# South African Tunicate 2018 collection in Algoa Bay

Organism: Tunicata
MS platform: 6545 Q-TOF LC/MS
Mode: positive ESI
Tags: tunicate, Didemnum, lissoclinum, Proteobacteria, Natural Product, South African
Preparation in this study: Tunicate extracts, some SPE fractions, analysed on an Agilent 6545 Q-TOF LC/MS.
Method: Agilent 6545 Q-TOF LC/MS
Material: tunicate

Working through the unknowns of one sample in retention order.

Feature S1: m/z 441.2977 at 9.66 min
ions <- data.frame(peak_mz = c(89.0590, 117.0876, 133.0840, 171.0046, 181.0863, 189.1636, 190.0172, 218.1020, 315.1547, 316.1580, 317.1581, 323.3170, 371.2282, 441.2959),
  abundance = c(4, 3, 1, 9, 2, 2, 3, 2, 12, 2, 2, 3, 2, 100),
  label = c(NA, NA, NA, NA, "C10H13O3+", "C14H21+", NA, NA, "C17H24NaO4+", NA, NA, NA, NA, "C26H42NaO4+ precursor"))
What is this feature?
Ion C26H42NaO4+, likely [M+Na]+ of C26H42O4; structure open. Estimated probability 0.79.
Ranked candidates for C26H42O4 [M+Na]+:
- Diisononyl phthalate, CC(C)CCCCCCOC(=O)c1ccccc1C(=O)OCCCCCCC(C)C: 0.43
- bis(2,4-dimethylheptyl) benzene-1,2-dicarboxylate, CCCC(C)CC(C)COC(=O)c1ccccc1C(=O)OCC(C)CC(C)CCC: 0.04
- CCCCC(CC)CCOC(=O)c1ccccc1C(=O)OCC(C)CCC(C)CC: 0.04
- bis(2-ethylheptyl) benzene-1,2-dicarboxylate, CCCCCC(CC)COC(=O)c1ccccc1C(=O)OCC(CC)CCCCC: 0.03
- something else: 0.46

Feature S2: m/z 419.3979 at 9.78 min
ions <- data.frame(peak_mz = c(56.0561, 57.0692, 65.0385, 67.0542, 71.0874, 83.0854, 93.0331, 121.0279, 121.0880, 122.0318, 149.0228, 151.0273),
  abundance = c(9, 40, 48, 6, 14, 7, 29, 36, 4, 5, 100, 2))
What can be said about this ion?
Small ions: 83.0854 C6H11+, 67.0542 C5H7+, 65.0385 C5H5+, 57.0692 C4H9+. No formula scored well. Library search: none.

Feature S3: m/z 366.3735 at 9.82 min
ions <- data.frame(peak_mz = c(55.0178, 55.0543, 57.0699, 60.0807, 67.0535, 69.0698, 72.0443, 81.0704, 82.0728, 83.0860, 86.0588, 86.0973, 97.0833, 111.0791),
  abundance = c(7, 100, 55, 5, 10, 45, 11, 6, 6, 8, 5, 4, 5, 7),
  label = c("C3H3O+", "C4H7+", "C4H9+", "C3H10N+", "C5H7+", "C5H9+", "C3H6NO+", "C6H9+", NA, "C6H11+", NA, "C5H12N+", NA, NA))
Best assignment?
Ion C24H48NO+, likely [M+H]+ of C24H47NO; structure open. A better scan would help confirm this. Estimated probability 0.81.

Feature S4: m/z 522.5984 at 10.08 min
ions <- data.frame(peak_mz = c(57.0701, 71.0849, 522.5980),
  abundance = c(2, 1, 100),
  label = c("C4H9+", "C5H11+", "C36H76N+ precursor"))
What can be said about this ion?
The ion is C36H76N+. A better scan would help confirm this. Estimated probability 0.97.

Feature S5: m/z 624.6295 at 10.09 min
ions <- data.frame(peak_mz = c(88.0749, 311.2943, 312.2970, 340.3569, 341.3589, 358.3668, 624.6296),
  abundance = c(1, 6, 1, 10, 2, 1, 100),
  label = c("C4H10NO+", "C20H39O2+", NA, "C22H46NO+", NA, "C22H48NO2+", "C40H82NO3+ precursor"))
Which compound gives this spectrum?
[M+H]+ of C40H81NO3; probably 2-[2-hydroxyethyl(octadecyl)amino]ethyl octadecanoate, CCCCCCCCCCCCCCCCCCN(CCO)CCOC(=O)CCCCCCCCCCCCCCCCC or a near isomer. Estimated probability 0.70.
Ranked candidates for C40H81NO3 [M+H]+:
- 2-[2-hydroxyethyl(octadecyl)amino]ethyl octadecanoate, CCCCCCCCCCCCCCCCCCN(CCO)CCOC(=O)CCCCCCCCCCCCCCCCC: 0.70
- something else: 0.30

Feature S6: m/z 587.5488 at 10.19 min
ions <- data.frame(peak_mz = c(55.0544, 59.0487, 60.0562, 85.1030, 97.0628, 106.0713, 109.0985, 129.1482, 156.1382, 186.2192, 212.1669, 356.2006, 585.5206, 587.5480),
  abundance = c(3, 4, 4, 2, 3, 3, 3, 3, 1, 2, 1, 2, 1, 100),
  label = c("C4H7+", "C3H7O+", NA, NA, "C4H10NaO+", NA, NA, NA, "C9H18NO+", NA, NA, NA, NA, "C36H72N2NaO2+ precursor"))
Best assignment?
[M+Na]+ of C36H72N2O2; a weak lead is N-[2-(hexadecanoylamino)ethyl]octadecanamide, CCCCCCCCCCCCCCCCCC(=O)NCCNC(=O)CCCCCCCCCCCCCCC or something close to it. This ion alone may not settle the call. Estimated probability 0.59.

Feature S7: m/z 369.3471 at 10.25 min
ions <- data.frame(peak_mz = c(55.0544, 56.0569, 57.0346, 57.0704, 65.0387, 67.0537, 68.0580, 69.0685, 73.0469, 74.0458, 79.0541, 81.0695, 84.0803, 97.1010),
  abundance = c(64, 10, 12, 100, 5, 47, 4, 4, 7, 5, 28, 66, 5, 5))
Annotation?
Candidate ion formulas, none certain: C22H45N2O2+ (71% of fragment height). Top candidate: [M+H]+ of C22H44N2O2. Assuming C22H45N2O2+: fragment formulas: 97.1010 C7H13+, 84.0803 C5H10N+, 81.0695 C6H9+, 79.0541 C6H7+, 67.0537 C5H7+, 65.0387 C5H5+, 57.0704 C4H9+, 55.0544 C4H7+. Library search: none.

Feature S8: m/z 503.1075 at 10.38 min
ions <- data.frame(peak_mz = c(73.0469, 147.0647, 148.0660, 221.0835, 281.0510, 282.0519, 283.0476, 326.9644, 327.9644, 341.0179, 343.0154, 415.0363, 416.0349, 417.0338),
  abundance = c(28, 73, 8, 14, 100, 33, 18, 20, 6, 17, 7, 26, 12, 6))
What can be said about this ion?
Reads as siloxane background ion. Estimated probability 0.95.

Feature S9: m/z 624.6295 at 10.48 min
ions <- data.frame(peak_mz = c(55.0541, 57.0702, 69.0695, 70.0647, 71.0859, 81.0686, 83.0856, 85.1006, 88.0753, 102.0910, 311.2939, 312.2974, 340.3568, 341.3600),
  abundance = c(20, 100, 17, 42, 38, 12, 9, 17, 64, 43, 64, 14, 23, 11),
  label = c("C4H7+", "C4H9+", "C5H9+", "C4H8N+", "C5H11+", NA, "C6H11+", "C6H13+", "C4H10NO+", "C5H12NO+", "C20H39O2+", NA, "C22H46NO+", NA))
Identity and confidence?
Ion C40H82NO3+, likely [M+H]+ of C40H81NO3; structure open. Estimated probability 0.71.
Ranked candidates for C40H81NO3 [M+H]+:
- 2-[2-hydroxyethyl(octadecyl)amino]ethyl octadecanoate, CCCCCCCCCCCCCCCCCCN(CCO)CCOC(=O)CCCCCCCCCCCCCCCCC: 0.48
- something else: 0.52

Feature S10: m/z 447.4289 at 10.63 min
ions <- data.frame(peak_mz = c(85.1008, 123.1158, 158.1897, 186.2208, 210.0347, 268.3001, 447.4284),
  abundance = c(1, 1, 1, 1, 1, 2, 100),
  label = c("C6H13+", "C9H15+", "C10H24N+", "C12H28N+", NA, "C18H38N+", "C27H56N2NaO+ precursor"))
Which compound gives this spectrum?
[M+Na]+ of C27H56N2O; a weak lead is 1-dodecyl-3-tetradecylurea, CCCCCCCCCCCCCCNC(=O)NCCCCCCCCCCCC or something close to it. This ion alone may not settle the call. Estimated probability 0.67.

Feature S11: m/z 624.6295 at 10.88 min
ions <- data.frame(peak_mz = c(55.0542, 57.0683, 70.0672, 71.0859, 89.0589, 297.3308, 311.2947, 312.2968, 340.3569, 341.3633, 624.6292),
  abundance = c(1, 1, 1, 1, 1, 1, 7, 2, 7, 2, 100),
  label = c("C4H7+", NA, NA, "C5H11+", NA, NA, "C20H39O2+", NA, "C22H46NO+", NA, "C40H82NO3+ precursor"))
Annotation?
[M+H]+ of C40H81NO3; a weak lead is 2-[2-hydroxyethyl(octadecyl)amino]ethyl octadecanoate, CCCCCCCCCCCCCCCCCCN(CCO)CCOC(=O)CCCCCCCCCCCCCCCCC or something close to it. Estimated probability 0.69.
Ranked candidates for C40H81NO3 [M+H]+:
- 2-[2-hydroxyethyl(octadecyl)amino]ethyl octadecanoate, CCCCCCCCCCCCCCCCCCN(CCO)CCOC(=O)CCCCCCCCCCCCCCCCC: 0.69
- something else: 0.31

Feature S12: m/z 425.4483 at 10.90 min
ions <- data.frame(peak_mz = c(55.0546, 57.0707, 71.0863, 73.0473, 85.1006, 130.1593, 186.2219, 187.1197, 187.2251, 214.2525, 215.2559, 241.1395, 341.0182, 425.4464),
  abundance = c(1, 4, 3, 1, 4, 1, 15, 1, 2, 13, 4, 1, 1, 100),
  label = c("C4H7+", "C4H9+", "C5H11+", NA, "C6H13+", "C8H20N+", "C12H28N+", NA, NA, "C14H32N+", NA, NA, NA, "C27H57N2O+ precursor"))
What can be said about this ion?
[M+H]+ of C27H56N2O; probably 1-dodecyl-3-tetradecylurea, CCCCCCCCCCCCCCNC(=O)NCCCCCCCCCCCC or a near isomer. Class: Organic carbonic acids and derivatives. Estimated probability 0.72.
Ranked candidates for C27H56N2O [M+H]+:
- 1-dodecyl-3-tetradecylurea, CCCCCCCCCCCCCCNC(=O)NCCCCCCCCCCCC: 0.72
- something else: 0.28

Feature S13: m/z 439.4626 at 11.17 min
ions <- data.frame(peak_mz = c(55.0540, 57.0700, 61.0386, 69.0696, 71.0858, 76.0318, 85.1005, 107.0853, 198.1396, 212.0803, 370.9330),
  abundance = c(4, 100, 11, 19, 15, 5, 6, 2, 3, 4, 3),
  label = c(NA, "C4H9+", NA, "C5H9+", "C5H11+", NA, "C6H13+", NA, NA, NA, NA))
What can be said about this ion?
Ion C28H59N2O+, likely [M+H]+ of C28H58N2O; structure open. Estimated probability 0.81.
Ranked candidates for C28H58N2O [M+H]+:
- 25-methylhexacosylurea, CC(C)CCCCCCCCCCCCCCCCCCCCCCCCNC(N)=O: 0.07
- heptacosylurea, CCCCCCCCCCCCCCCCCCCCCCCCCCCNC(N)=O: 0.05
- CCCCCCCCCCCCCCN(CCCCCCCCCCCCCC)N=O (in silico): 0.04
- something else: 0.84

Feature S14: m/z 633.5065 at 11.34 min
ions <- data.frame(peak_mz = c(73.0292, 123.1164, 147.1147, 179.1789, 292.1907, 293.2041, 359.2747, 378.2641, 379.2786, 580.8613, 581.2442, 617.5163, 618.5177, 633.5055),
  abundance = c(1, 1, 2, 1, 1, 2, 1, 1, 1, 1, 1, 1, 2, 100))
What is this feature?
Ion formula probably C34H69N2O8+. A better scan would help confirm this.

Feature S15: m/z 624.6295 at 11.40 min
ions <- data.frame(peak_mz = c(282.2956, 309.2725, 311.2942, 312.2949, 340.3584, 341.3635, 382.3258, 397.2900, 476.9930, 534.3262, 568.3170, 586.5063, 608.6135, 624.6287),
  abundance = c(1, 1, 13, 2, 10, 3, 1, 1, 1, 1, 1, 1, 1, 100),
  label = c(NA, NA, "C20H39O2+", NA, "C22H46NO+", NA, NA, NA, NA, NA, NA, NA, NA, "C40H82NO3+ precursor"))
Annotation?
[M+H]+ of C40H81NO3; a weak lead is 2-[2-hydroxyethyl(octadecyl)amino]ethyl octadecanoate, CCCCCCCCCCCCCCCCCCN(CCO)CCOC(=O)CCCCCCCCCCCCCCCCC or something close to it. Estimated probability 0.67.
Ranked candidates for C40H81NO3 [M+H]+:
- 2-[2-hydroxyethyl(octadecyl)amino]ethyl octadecanoate, CCCCCCCCCCCCCCCCCCN(CCO)CCOC(=O)CCCCCCCCCCCCCCCCC: 0.67
- something else: 0.33
